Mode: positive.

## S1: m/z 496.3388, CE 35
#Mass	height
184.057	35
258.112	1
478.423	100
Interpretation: Tentative composition C24H51NO7P+. A better scan would help confirm this. Some main peaks are unassigned, so the spectrum may be mixed. Eluted at 89.9 min.

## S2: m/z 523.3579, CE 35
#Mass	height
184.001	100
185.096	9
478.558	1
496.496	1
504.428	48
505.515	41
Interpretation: Tentative composition C26H53NO7P+. What was isolated is the M+1 isotope of that ion. Eluted at 90.0 min.

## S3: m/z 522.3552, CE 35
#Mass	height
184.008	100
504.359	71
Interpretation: Tentative composition C26H53NO7P+. A better scan would help confirm this. Eluted at 89.9 min.

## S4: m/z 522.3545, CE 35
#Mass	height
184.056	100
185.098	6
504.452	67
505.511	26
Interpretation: Tentative composition C26H53NO7P+. A better scan would help confirm this. Eluted at 90.1 min.

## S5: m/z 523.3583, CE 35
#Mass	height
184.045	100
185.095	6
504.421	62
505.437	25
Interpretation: Tentative composition C26H53NO7P+. What was isolated is the M+1 isotope of that ion. Eluted at 90.1 min.

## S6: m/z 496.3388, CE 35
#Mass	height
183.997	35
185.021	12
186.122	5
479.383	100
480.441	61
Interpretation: Tentative composition C24H51NO7P+. A better scan would help confirm this. Some main peaks are unassigned, so the spectrum may be mixed. Eluted at 89.9 min.

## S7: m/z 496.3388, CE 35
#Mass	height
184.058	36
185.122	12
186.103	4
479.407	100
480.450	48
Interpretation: Tentative composition C24H51NO7P+. A better scan would help confirm this. Some main peaks are unassigned, so the spectrum may be mixed. Eluted at 90.0 min.

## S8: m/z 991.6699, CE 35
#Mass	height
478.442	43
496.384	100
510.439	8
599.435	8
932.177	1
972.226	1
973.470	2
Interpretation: A weak lead: LPC 16:0, C24H50NO7P, [2M+H]+. Another ion of the same compound would help confirm this. Eluted at 89.9 min.
Peaks:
  599.435 C30H63O11+
  478.442 C34H56N+

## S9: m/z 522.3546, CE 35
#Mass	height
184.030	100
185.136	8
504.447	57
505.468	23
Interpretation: Tentative composition C26H53NO7P+. A better scan would help confirm this. Eluted at 90.0 min.

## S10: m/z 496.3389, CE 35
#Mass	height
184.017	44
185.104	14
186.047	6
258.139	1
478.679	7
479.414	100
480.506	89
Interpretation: Tentative composition C24H51NO7P+. A better scan would help confirm this. Some main peaks are unassigned, so the spectrum may be mixed. Eluted at 89.9 min.

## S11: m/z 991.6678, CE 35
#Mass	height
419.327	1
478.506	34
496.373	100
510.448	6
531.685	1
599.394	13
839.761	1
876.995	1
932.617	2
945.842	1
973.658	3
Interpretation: Tentative composition C48H101N2O14P2+. Another ion of the same compound would help confirm this. Eluted at 90.0 min.

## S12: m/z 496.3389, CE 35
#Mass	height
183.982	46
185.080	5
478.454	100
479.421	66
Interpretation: Tentative composition C24H51NO7P+. A better scan would help confirm this. Some main peaks are unassigned, so the spectrum may be mixed. Eluted at 90.0 min.

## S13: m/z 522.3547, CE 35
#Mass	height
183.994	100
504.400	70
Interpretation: Tentative composition C26H53NO7P+. A better scan would help confirm this. Eluted at 90.0 min.

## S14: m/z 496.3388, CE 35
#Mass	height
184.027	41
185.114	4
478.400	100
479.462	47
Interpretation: Tentative composition C24H51NO7P+. A better scan would help confirm this. Some main peaks are unassigned, so the spectrum may be mixed. Eluted at 89.9 min.

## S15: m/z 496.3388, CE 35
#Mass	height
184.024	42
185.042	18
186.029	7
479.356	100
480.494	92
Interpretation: Tentative composition C24H51NO7P+. A better scan would help confirm this. Some main peaks are unassigned, so the spectrum may be mixed. Eluted at 89.9 min.

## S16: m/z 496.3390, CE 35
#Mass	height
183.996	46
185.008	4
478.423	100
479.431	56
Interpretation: Tentative composition C24H51NO7P+. A better scan would help confirm this. Some main peaks are unassigned, so the spectrum may be mixed. Eluted at 90.1 min.

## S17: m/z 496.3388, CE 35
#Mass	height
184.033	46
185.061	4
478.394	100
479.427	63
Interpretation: Tentative composition C24H51NO7P+. A better scan would help confirm this. Some main peaks are unassigned, so the spectrum may be mixed. Eluted at 89.9 min.

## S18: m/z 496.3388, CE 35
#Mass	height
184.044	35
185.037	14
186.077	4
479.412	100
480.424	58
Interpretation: Tentative composition C24H51NO7P+. Some main peaks are unassigned, so the spectrum may be mixed. Eluted at 90.0 min.

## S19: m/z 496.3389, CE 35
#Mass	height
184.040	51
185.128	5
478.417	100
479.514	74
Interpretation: Tentative composition C24H51NO7P+. A better scan would help confirm this. Some main peaks are unassigned, so the spectrum may be mixed. Eluted at 90.1 min.

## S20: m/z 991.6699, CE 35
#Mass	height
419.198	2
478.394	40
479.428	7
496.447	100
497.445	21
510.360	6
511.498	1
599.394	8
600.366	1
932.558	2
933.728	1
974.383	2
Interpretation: A weak lead: LPC 16:0, C24H50NO7P, [2M+H]+. Another ion of the same compound would help confirm this. Eluted at 89.9 min.
Peaks:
  497.445 C33H57N2O+

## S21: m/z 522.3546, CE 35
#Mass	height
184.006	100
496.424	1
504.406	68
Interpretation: Tentative composition C26H53NO7P+. A better scan would help confirm this. Eluted at 89.9 min.

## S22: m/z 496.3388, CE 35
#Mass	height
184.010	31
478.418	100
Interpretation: Tentative composition C24H51NO7P+. A better scan would help confirm this. Some main peaks are unassigned, so the spectrum may be mixed. Eluted at 89.9 min.

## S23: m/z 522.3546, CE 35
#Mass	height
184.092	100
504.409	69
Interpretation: Tentative composition C26H53NO7P+. A better scan would help confirm this. Some main peaks are unassigned, so the spectrum may be mixed. Eluted at 90.0 min.

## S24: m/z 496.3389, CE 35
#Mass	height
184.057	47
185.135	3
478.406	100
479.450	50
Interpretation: Tentative composition C24H51NO7P+. A better scan would help confirm this. Some main peaks are unassigned, so the spectrum may be mixed. Eluted at 90.0 min.

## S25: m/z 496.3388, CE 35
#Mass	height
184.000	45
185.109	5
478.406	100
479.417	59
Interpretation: Tentative composition C24H51NO7P+. A better scan would help confirm this. Some main peaks are unassigned, so the spectrum may be mixed. Eluted at 89.9 min.

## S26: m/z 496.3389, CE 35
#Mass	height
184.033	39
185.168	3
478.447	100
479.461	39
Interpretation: Tentative composition C24H51NO7P+. A better scan would help confirm this. Some main peaks are unassigned, so the spectrum may be mixed. Eluted at 89.9 min.

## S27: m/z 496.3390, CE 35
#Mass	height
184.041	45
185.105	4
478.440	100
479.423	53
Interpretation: Tentative composition C24H51NO7P+. A better scan would help confirm this. Some main peaks are unassigned, so the spectrum may be mixed. Eluted at 90.1 min.

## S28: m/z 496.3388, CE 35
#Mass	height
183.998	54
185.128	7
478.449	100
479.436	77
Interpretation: Tentative composition C24H51NO7P+. A better scan would help confirm this. Some main peaks are unassigned, so the spectrum may be mixed. Eluted at 90.0 min.

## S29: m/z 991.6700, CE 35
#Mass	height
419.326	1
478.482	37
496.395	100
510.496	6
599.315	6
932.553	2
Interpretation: Tentative composition C48H101N2O14P2+. Another ion of the same compound would help confirm this. Eluted at 89.9 min.
Peaks:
  496.395 C36H50N+

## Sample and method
Listed for the study as a whole: Petroselinum crispum, blank sample
MS platform: LTQ-FT (Thermo Fisher Scientific)
Sample metadata: cultivar: Paramount; treatment: cultivation shelf grown, 34S labeled; organism: Petroselinum crispum; tissue: shoot
Data set: LC-MS analysis of parsley
Accession: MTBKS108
